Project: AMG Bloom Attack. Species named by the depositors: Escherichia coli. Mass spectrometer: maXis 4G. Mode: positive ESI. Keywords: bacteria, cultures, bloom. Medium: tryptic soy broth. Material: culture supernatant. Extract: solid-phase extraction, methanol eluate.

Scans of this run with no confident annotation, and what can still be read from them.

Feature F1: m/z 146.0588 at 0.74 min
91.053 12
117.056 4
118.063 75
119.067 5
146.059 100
Ion formula C9H8NO+; adduct and structure open. This scan alone may not settle the call.

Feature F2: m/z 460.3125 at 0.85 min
84.080 29 C5H10N+
86.095 12 C5H12N+
101.108 4
110.069 9
116.069 5 C5H10NO2+
129.101 36 C6H13N2O+
141.102 4 C7H13N2O+
156.078 4
197.165 9 C11H21N2O+
201.118 4
211.108 5
219.133 12 C9H19N2O4+
242.187 13 C17H24N+
343.234 6
360.687 50
361.187 21
458.307 5
460.313 100
Best ion formula, uncertain: C21H42N5O6+.

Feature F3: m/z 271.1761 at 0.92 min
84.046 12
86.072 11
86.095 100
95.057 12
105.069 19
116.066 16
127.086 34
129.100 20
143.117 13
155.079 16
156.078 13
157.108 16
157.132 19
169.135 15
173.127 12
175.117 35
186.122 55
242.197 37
Small ions: 143.117 C7H15N2O+, 105.069 C8H9+, 86.095 C5H12N+.
